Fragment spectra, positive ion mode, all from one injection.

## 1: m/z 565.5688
195.037 5
281.298 31 C18H37N2+
282.278 88 C18H36NO+
299.306 22 C18H39N2O+
309.317 34 C21H41O+
309.339 19
310.309 100 C20H40NO+
327.334 23
372.060 8
565.563 87 C36H73N2O2+ precursor
Result: [M+H]+ of C36H72N2O2; probably N-[2-(hexadecanoylamino)ethyl]octadecanamide, CCCCCCCCCCCCCCCCCC(=O)NCCNC(=O)CCCCCCCCCCCCCCC or a near isomer. Class: Fatty Acyls. RT 12.1 min.
Ranked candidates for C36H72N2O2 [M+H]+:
- N-[2-(hexadecanoylamino)ethyl]octadecanamide, CCCCCCCCCCCCCCCCCC(=O)NCCNC(=O)CCCCCCCCCCCCCCC (77%)
- something else (23%)

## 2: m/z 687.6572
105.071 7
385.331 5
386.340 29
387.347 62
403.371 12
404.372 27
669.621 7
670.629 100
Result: Ion C44H84N3O2+, likely [M+NH4]+ of C44H80N2O2; structure open. What was isolated is the M+1 isotope of that ion. RT 12.3 min.

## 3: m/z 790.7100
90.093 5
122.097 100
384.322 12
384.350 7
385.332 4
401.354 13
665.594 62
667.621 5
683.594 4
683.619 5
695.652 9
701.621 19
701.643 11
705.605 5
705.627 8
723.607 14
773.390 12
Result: Fragments with one fitting formula: 122.097 C8H12N+, 90.093 C4H12NO+. No formula scored well. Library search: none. RT 12.4 min.

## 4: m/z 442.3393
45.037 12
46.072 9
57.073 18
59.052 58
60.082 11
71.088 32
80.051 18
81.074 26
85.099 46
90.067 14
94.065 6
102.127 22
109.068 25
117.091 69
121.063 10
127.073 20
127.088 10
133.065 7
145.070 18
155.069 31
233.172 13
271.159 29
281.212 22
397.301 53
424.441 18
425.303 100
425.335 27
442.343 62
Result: Fragments with one fitting formula: 127.088 C6H11N2O+, 102.127 C6H16N+, 80.051 C5H6N+, 60.082 C3H10N+. No formula scored well. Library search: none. RT 12.5 min.

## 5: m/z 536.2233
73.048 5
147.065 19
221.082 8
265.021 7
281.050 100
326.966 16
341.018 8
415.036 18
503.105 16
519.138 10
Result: Likely siloxane background ion. RT 12.9 min.

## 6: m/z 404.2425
57.035 6
91.056 8 C7H7+
105.071 26 C8H9+
107.050 52 C7H7O+
109.065 7 C7H9O+
117.070 5 C9H9+
119.089 8
121.067 28
131.049 9 C9H7O+
131.106 5 C7H15O2+
133.065 67 C9H9O+
145.064 7 C10H9O+
145.070 5
147.080 58 C10H11O+
159.080 7 C11H11O+
163.073 100
165.088 8
181.081 11
237.144 6
237.157 5
239.105 14
263.151 8
277.124 8
Result: The ion is C23H34NO5+. RT 12.9 min.

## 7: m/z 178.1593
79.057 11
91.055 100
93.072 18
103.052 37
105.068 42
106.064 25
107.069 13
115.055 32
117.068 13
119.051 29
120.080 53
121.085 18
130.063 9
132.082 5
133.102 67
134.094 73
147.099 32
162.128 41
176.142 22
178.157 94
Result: Mass differences fit C2H7N to 133.102. Fragments with one fitting formula: 162.128 C11H16N+, 133.102 C10H13+, 91.055 C7H7+. Often a marker: 91.055 (benzyl or tropylium); isomers are possible. No formula scored well. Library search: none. RT 12.9 min.

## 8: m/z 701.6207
355.301 6 C25H39O+
384.327 50 C26H42NO+
401.353 39 C26H45N2O+
665.596 100 C44H77N2O2+ loss of 2 H2O
683.608 23 C44H79N2O3+ loss of H2O
701.619 32 C44H81N2O4+ precursor
Result: Tentatively CCCCCCC(O)CCCCCCCCCCC(=O)NCc1cccc(CNC(=O)CCCCCCCCCCC(O)CCCCCC)c1 or a related isomer (C44H80N2O4, [M+H]+). Class: Fatty Acyls. RT 13.1 min.
Ranked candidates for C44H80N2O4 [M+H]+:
- CCCCCCC(O)CCCCCCCCCCC(=O)NCc1cccc(CNC(=O)CCCCCCCCCCC(O)CCCCCC)c1 (55%)
- CCCCCCC(O)CCCCCCCCCCC(=O)NCc1ccc(CNC(=O)CCCCCCCCCCC(O)CCCCCC)cc1 (5%)
- something else (40%)

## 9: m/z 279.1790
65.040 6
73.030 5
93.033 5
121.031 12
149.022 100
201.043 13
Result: Tentative composition C13H27O6+. Much of the strong signal is not assigned to this ion. RT 13.1 min.

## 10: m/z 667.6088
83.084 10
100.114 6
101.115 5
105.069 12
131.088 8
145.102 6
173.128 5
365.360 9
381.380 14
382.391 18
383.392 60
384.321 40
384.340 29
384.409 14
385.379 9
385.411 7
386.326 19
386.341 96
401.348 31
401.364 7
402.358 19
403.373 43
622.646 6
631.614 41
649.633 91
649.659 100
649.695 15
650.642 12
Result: Fragments with one fitting formula: 145.102 C11H13+, 100.114 C6H14N+, 83.084 C6H11+. No formula scored well. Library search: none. RT 13.1 min.

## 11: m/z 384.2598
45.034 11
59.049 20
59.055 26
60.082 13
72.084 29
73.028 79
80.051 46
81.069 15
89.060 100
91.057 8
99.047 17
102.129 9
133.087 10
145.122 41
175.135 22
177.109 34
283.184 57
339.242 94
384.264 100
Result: Tentative composition C17H38NO8+. RT 13.2 min.

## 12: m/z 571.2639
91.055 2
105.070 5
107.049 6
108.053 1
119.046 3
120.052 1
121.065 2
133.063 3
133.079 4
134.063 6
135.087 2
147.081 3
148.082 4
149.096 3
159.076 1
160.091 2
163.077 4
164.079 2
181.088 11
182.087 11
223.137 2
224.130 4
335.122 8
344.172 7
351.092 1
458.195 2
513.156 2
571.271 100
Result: Fragments with one fitting formula: 105.070 C8H9+, 91.055 C7H7+. No formula scored well. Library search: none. RT 13.6 min.

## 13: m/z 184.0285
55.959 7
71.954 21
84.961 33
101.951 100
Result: Likely inorganic or metal-containing ion. RT 14.2 min.

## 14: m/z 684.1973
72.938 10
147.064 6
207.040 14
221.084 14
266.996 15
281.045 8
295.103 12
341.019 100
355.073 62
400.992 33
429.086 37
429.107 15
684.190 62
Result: Likely siloxane background ion. RT 14.3 min.

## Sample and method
Source given for the study: unidentified soil organisms
MS platform: TripleTOF 5600
This injection: method: positive mode, TripleTOF 5600; material: soil
Project: Nitrogen deposition soil samples
Repository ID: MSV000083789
